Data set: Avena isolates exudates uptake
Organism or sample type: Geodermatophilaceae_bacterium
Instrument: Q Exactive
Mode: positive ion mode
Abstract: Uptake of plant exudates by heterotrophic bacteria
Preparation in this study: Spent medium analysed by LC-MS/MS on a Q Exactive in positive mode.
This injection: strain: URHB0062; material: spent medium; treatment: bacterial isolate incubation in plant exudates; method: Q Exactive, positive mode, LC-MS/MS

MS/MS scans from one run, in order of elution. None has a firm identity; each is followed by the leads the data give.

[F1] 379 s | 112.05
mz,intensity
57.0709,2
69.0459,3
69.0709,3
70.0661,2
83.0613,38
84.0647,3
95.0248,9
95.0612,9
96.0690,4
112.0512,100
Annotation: By mass alone: 95.0248 C4H3N2O+. No formula scored well. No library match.

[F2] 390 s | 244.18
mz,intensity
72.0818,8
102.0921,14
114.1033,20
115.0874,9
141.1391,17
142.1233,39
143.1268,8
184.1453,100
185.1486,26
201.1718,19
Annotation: By mass alone: 141.1391 C8H17N2+, 114.1033 C5H12N3+, 72.0818 C4H10N+. No formula scored well. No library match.

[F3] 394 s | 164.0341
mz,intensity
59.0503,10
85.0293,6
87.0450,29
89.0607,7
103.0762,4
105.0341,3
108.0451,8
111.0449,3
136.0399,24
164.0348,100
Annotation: By mass alone: 111.0449 C6H7O2+, 108.0451 C6H6NO+, 89.0607 C4H9O2+, 87.0450 C4H7O2+, 85.0293 C4H5O2+. Often a marker: 89.0607 (polyethylene glycol unit); isomers are possible. No formula scored well. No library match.

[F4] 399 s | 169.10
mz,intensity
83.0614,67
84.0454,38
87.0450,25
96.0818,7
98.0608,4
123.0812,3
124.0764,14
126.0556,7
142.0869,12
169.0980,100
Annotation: By mass alone: 96.0818 C6H10N+, 87.0450 C4H7O2+, 84.0454 C4H6NO+, 83.0614 C4H7N2+. Often a marker: 84.0454 (glutamate or glutamine fragment); isomers are possible. No formula scored well. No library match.

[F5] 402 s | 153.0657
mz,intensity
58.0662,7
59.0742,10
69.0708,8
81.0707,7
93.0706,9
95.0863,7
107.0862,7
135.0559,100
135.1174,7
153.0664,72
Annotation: By mass alone: 81.0707 C6H9+, 69.0708 C5H9+. No formula scored well. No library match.

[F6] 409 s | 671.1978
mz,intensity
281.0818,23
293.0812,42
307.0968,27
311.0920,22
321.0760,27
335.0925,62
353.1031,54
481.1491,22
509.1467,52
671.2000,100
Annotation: No formula scored well. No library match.

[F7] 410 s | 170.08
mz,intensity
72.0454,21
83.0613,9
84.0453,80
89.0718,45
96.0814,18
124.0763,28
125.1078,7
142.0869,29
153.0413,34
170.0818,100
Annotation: By mass alone: 142.0869 C7H12NO2+, 124.0763 C7H10NO+, 96.0814 C6H10N+, 89.0718 C3H9N2O+, 72.0454 C3H6NO+. No formula scored well. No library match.

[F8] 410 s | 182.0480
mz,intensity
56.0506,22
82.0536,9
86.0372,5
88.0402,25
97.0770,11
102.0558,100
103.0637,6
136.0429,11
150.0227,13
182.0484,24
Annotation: By mass alone: 102.0558 C4H8NO2+, 88.0402 C3H6NO2+. No formula scored well. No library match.

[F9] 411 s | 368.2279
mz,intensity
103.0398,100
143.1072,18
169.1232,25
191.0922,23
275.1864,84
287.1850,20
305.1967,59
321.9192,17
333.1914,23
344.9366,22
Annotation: By mass alone: 169.1232 C10H17O2+, 143.1072 C8H15O2+, 103.0398 C4H7O3+. No formula scored well. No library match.

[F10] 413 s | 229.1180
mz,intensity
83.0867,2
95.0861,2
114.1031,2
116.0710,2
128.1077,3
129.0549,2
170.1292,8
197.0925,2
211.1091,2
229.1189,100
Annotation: By mass alone: 128.1077 C7H14NO+, 116.0710 C5H10NO2+, 95.0861 C7H11+. No formula scored well. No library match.

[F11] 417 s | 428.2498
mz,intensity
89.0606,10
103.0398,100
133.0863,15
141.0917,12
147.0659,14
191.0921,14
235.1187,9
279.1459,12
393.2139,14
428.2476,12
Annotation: By mass alone: 141.0917 C8H13O2+, 133.0863 C6H13O3+, 103.0398 C4H7O3+, 89.0606 C4H9O2+. No formula scored well. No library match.

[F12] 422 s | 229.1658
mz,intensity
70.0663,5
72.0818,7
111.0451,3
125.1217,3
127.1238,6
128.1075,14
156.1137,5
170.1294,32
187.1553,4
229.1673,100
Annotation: By mass alone: 170.1294 C8H16N3O+, 156.1137 C7H14N3O+, 128.1075 C7H14NO+, 127.1238 C7H15N2+, 72.0818 C4H10N+. No formula scored well. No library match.

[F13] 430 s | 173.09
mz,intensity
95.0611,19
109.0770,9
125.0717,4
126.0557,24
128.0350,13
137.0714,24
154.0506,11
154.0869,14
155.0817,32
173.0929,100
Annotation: No formula scored well. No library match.

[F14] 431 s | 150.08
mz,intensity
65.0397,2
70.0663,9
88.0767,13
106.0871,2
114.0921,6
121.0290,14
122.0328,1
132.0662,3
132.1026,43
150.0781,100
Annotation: No formula scored well. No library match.

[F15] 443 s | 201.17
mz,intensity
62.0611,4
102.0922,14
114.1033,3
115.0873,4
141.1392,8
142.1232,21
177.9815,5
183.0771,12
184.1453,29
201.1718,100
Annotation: By mass alone: 142.1232 C8H16NO+, 141.1392 C8H17N2+, 115.0873 C5H11N2O+, 114.1033 C5H12N3+, 102.0922 C5H12NO+. No formula scored well. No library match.

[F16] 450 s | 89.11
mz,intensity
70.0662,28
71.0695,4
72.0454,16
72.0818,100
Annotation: By mass alone: 72.0818 C4H10N+. No formula scored well. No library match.

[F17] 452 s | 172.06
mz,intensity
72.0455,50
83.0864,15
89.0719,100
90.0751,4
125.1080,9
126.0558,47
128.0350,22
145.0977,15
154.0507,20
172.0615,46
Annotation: By mass alone: 154.0507 C7H8NO3+, 128.0350 C5H6NO3+, 126.0558 C6H8NO2+. No formula scored well. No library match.

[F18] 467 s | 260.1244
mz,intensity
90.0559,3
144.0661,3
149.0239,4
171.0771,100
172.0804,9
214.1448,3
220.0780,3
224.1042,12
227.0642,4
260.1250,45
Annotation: By mass alone: 171.0771 C7H11N2O3+. No formula scored well. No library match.

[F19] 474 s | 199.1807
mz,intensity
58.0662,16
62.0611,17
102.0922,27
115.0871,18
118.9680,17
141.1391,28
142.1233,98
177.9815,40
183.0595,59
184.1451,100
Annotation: By mass alone: 142.1233 C8H16NO+, 141.1391 C8H17N2+, 115.0871 C5H11N2O+, 102.0922 C5H12NO+, 62.0611 C2H8NO+. No formula scored well. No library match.

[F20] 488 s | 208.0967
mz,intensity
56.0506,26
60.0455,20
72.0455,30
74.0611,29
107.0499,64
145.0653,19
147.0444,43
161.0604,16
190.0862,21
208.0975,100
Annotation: By mass alone: 107.0499 C7H7O+, 74.0611 C3H8NO+. No formula scored well. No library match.

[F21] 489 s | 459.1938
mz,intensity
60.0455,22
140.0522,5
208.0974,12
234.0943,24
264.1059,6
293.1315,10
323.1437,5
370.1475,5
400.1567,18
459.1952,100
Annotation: No formula scored well. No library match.

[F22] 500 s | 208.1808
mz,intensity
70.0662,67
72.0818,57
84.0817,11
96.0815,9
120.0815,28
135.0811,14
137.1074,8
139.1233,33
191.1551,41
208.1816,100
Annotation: By mass alone: 139.1233 C8H15N2+, 137.1074 C8H13N2+, 120.0815 C8H10N+, 96.0815 C6H10N+, 84.0817 C5H10N+, 72.0818 C4H10N+. Often a marker: 120.0815 (phenylalanine immonium), 84.0817 (lysine or pipecolate immonium); isomers are possible. No formula scored well. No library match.

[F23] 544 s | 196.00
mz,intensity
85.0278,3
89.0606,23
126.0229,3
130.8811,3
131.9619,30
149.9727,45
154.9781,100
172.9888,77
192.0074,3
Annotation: Reads as inorganic or metal-containing ion.

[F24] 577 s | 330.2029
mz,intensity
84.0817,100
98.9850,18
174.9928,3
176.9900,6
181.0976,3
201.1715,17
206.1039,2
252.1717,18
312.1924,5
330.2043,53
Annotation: By mass alone: 84.0817 C5H10N+. Often a marker: 84.0817 (lysine or pipecolate immonium); isomers are possible. No formula scored well. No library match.

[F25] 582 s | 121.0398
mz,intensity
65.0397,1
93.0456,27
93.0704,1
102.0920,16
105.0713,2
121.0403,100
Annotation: By mass alone: 93.0456 C5H5N2+. No formula scored well. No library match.

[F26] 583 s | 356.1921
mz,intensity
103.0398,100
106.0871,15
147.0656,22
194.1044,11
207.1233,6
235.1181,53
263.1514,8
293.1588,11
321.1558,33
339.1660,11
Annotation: By mass alone: 106.0871 C4H12NO2+, 103.0398 C4H7O3+. No formula scored well. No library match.

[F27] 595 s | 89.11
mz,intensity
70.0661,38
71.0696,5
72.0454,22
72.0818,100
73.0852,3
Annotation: By mass alone: 72.0818 C4H10N+. No formula scored well. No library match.

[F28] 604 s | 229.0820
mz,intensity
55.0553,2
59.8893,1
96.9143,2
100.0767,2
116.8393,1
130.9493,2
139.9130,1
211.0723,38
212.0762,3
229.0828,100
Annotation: By mass alone: 100.0767 C5H10NO+. No formula scored well. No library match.

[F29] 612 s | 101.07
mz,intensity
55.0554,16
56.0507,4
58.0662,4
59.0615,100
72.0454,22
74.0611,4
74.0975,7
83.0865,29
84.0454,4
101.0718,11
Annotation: By mass alone: 72.0454 C3H6NO+. No formula scored well. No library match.

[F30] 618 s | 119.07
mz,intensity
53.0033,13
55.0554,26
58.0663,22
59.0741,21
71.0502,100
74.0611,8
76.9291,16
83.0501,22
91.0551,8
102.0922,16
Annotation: By mass alone: 71.0502 C4H7O+. No formula scored well. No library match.

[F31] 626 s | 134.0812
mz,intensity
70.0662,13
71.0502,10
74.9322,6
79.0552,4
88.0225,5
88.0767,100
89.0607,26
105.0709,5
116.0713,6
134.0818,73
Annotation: By mass alone: 116.0713 C5H10NO2+, 89.0607 C4H9O2+, 88.0767 C4H10NO+, 71.0502 C4H7O+. Often a marker: 89.0607 (polyethylene glycol unit); isomers are possible. No formula scored well. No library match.

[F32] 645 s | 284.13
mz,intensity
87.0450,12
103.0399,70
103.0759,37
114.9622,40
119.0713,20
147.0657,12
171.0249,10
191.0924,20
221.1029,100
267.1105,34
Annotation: By mass alone: 119.0713 C5H11O3+, 103.0399 C4H7O3+, 87.0450 C4H7O2+. No formula scored well. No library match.

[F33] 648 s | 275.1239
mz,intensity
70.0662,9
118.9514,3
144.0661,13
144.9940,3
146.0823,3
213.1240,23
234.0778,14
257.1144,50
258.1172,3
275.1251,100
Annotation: By mass alone: 146.0823 C6H12NO3+, 144.0661 C6H10NO3+. No formula scored well. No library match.

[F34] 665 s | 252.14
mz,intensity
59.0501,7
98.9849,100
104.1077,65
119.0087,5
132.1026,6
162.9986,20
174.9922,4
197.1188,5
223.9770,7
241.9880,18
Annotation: By mass alone: 132.1026 C6H14NO2+, 104.1077 C5H14NO+, 59.0501 C3H7O+. Often a marker: 104.1077 (choline); isomers are possible. No formula scored well. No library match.
